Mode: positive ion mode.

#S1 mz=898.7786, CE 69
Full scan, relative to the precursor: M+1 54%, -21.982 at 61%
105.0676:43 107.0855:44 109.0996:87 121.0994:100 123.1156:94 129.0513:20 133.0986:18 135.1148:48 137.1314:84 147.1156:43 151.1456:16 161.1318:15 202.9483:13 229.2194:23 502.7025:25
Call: Tentative composition C55H105NNaO6+. This ion alone may not settle the call. Confidence 0.89. RT = 1055 s.
Peak assignments: m/z 109.0996 C8H13+; m/z 121.0994 C9H13+; m/z 123.1156 C9H15+; m/z 129.0513 C4H10NaO3+; m/z 135.1148 C10H15+; m/z 137.1314 C10H17+; m/z 147.1156 C11H15+; m/z 151.1456 C11H19+

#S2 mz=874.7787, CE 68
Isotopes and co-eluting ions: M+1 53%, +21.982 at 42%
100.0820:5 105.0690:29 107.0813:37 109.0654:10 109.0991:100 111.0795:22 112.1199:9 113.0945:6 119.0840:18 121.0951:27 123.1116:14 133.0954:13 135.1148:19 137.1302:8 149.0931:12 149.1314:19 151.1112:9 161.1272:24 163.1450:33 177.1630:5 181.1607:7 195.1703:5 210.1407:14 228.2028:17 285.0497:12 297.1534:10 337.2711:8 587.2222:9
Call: Tentative composition C55H104NO6+. RT = 1055 s.
Peak assignments: m/z 105.0690 C8H9+; m/z 109.0991 C8H13+; m/z 111.0795 C7H11O+; m/z 113.0945 C7H13O+; m/z 119.0840 C9H11+; m/z 135.1148 C10H15+; m/z 137.1302 C10H17+; m/z 149.1314 C11H17+

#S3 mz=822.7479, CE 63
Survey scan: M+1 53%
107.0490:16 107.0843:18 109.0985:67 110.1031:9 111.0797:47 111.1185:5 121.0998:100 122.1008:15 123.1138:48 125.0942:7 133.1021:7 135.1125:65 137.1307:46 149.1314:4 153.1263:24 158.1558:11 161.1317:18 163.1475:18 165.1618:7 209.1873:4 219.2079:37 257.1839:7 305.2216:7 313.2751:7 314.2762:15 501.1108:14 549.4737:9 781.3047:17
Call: Tentative composition C51H100NO6+. RT = 1055 s.
Peak assignments: m/z 107.0843 C8H11+; m/z 111.0797 C7H11O+; m/z 121.0998 C9H13+; m/z 125.0942 C8H13O+; m/z 137.1307 C10H17+; m/z 149.1314 C11H17+; m/z 153.1263 C10H17O+; m/z 161.1317 C12H17+; m/z 165.1618 C12H21+; m/z 209.1873 C14H25O+; m/z 219.2079 C16H27+

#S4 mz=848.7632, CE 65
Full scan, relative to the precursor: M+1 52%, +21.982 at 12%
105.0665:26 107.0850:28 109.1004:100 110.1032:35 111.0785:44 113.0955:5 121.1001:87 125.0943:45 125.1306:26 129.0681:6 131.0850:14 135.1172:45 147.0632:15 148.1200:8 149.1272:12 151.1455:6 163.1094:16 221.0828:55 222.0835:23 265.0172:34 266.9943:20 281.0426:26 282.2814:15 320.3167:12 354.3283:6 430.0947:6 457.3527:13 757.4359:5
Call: Tentative composition C53H102NO6+. Confidence 0.78. RT = 1056 s.
Peak assignments: m/z 107.0850 C8H11+; m/z 109.1004 C8H13+; m/z 111.0785 C7H11O+; m/z 113.0955 C7H13O+; m/z 121.1001 C9H13+; m/z 125.0943 C8H13O+; m/z 125.1306 C9H17+; m/z 129.0681 C10H9+; m/z 131.0850 C10H11+; m/z 147.0632 C6H11O4+; m/z 151.1455 C11H19+; m/z 163.1094 C11H15O+

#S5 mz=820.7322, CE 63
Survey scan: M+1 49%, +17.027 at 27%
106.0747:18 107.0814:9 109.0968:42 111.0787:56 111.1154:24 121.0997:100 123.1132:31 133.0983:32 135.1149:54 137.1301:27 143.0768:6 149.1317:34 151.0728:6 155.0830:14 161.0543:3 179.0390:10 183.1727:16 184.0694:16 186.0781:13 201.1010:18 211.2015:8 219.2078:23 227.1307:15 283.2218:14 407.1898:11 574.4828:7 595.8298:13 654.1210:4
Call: Tentative composition C51H98NO6+. RT = 1056 s.
Peak assignments: m/z 111.0787 C7H11O+; m/z 111.1154 C8H15+; m/z 121.0997 C9H13+; m/z 135.1149 C10H15+; m/z 137.1301 C10H17+; m/z 149.1317 C11H17+; m/z 151.0728 C9H11O2+; m/z 155.0830 C12H11+; m/z 183.1727 C12H23O+; m/z 219.2078 C16H27+

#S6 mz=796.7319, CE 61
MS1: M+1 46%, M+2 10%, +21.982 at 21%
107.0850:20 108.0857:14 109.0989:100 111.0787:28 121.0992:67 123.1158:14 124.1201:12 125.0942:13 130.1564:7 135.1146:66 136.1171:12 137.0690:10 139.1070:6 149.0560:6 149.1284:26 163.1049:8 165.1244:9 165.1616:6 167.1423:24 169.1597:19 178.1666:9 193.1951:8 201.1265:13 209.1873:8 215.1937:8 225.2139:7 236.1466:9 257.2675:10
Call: Tentative composition C49H98NO6+. RT = 1056 s

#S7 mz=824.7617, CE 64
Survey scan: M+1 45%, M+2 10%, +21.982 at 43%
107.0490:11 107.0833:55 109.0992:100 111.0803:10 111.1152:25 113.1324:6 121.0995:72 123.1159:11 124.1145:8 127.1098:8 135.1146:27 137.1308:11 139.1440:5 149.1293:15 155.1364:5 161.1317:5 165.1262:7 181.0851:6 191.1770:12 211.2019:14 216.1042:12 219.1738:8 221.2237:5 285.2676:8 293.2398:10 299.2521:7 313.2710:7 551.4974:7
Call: Tentative composition C51H102NO6+. Confidence 0.59. RT = 1060 s.
Peak assignments: m/z 109.0992 C8H13+; m/z 111.1152 C8H15+; m/z 121.0995 C9H13+; m/z 123.1159 C9H15+; m/z 127.1098 C8H15O+; m/z 135.1146 C10H15+; m/z 137.1308 C10H17+; m/z 161.1317 C12H17+; m/z 165.1262 C11H17O+; m/z 191.1770 C14H23+; m/z 221.2237 C16H29+; m/z 313.2710 C19H37O3+; m/z 551.4974 C35H67O4+

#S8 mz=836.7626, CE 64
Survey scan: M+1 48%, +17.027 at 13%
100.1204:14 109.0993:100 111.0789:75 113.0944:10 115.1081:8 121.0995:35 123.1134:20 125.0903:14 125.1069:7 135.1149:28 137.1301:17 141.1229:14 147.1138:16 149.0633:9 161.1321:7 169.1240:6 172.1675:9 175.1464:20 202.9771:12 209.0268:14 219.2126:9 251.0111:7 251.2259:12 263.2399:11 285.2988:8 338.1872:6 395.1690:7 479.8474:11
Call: Tentative composition C52H102NO6+. RT = 1060 s.
Peak assignments: m/z 109.0993 C8H13+; m/z 111.0789 C7H11O+; m/z 113.0944 C7H13O+; m/z 121.0995 C9H13+; m/z 135.1149 C10H15+; m/z 137.1301 C10H17+; m/z 172.1675 C10H22NO+; m/z 175.1464 C13H19+

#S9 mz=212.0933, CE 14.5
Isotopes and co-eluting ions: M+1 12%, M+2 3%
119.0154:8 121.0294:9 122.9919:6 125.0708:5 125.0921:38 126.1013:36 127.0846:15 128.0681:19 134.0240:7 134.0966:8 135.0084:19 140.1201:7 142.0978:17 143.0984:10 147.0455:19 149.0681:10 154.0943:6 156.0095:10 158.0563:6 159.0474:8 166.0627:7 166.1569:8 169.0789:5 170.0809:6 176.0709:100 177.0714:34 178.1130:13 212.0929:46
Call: Neutral losses: 2 H2O to 176.0709. Low-mass fragments fit 126.1013 C6H12N3+. RT = 1062 s

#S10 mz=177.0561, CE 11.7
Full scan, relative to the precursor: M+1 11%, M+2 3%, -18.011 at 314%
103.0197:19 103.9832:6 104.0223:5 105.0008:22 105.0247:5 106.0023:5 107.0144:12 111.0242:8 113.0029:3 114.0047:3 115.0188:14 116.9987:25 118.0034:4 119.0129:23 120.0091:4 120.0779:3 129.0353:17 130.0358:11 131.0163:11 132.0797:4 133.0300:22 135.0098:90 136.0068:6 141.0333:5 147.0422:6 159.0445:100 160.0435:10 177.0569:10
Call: Reads as aluminium adduct ion (AlC5H12NO4+). Confidence 0.73. RT = 1066 s

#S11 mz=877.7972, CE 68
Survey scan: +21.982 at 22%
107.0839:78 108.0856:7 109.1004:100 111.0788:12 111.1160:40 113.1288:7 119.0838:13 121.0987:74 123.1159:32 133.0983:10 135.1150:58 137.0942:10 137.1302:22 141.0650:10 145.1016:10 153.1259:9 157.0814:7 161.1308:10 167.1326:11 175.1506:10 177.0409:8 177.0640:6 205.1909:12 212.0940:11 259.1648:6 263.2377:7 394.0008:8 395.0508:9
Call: Tentative composition C55H106NO6+. RT = 1067 s

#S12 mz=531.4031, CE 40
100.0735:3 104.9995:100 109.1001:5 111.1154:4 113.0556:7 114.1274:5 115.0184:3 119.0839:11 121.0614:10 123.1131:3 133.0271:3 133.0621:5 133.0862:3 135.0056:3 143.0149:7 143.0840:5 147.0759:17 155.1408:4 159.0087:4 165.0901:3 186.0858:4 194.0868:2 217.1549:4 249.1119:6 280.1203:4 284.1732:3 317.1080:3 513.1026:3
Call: Low-mass fragments fit 119.0839 C9H11+, 109.1001 C8H13+. RT = 1068 s

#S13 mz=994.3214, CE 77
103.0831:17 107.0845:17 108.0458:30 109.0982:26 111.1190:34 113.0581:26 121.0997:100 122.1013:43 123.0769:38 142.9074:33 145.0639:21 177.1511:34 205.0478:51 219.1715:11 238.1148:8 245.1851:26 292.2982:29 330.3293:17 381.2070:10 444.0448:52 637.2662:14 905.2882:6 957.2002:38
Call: Low-mass fragments fit 121.0997 C9H13+, 113.0581 C6H9O2+, 107.0845 C8H11+. RT = 1069 s

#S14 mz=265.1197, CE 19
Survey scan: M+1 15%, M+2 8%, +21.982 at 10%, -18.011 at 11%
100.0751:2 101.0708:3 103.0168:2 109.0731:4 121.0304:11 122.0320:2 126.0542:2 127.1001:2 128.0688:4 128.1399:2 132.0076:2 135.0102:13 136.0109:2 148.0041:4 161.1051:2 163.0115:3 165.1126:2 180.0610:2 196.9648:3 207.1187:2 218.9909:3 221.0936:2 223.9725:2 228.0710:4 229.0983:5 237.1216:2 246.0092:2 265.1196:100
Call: Tentative composition C10H21N2O4S+. This ion alone may not settle the call. Confidence 0.85. RT = 1069 s.
Peak assignments: m/z 100.0751 C5H10NO+; m/z 121.0304 C4H9O2S+; m/z 126.0542 C6H8NO2+; m/z 128.0688 C6H10NO2+; m/z 135.0102 C4H7O3S+; m/z 148.0041 C4H6NO3S+; m/z 161.1051 C10H13N2+; m/z 165.1126 C10H15NO+•; m/z 221.0936 C8H17N2O3S+ (loss of C2H4O); m/z 229.0983 C10H17N2O2S+ (loss of 2 H2O); m/z 265.1196 C10H21N2O4S+ (precursor)

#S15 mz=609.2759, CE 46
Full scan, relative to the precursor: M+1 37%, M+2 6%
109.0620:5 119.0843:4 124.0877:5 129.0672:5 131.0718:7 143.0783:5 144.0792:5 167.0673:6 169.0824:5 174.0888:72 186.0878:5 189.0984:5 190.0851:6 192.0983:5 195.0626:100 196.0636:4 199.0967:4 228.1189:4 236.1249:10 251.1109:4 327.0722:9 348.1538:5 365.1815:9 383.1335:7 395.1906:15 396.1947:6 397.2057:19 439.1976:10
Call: Likely Reserpine, COC(=O)C1C2CC3c4[nH]c5cc(OC)ccc5c4CCN3CC2CC(OC(=O)c2cc(OC)c(OC)c(OC)c2)C1OC (C33H40N2O9, [M+H]+). Confidence 0.72. RT = 1078 s.
Peak assignments: m/z 119.0843 C9H11+; m/z 144.0792 C10H10N+; m/z 174.0888 C11H12NO+; m/z 190.0851 C11H12NO2+; m/z 195.0626 C10H11O4+; m/z 236.1249 C13H18NO3+; m/z 327.0722 C20H11N2O3+; m/z 365.1815 C22H25N2O3+; m/z 395.1906 C20H29NO7+•; m/z 397.2057 C20H31NO7+•
Chance of each structure for C33H40N2O9 [M+H]+: Reserpine, COC(=O)C1C2CC3c4[nH]c5cc(OC)ccc5c4CCN3CC2CC(OC(=O)c2cc(OC)c(OC)c(OC)c2)C1OC: 0.72; Methoserpidine, COC(=O)C1C2CC3c4[nH]c5ccc(OC)cc5c4CCN3CC2CC(OC(=O)c2cc(OC)c(OC)c(OC)c2)C1OC: 0.21; other: 0.07

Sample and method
Organism or sample type: Homo sapiens
Mass spectrometer: Agilent 6550 QTOF
Method: HILIC positive mode
Clinical group: unexplained infertility
Material: follicular fluid
Sample: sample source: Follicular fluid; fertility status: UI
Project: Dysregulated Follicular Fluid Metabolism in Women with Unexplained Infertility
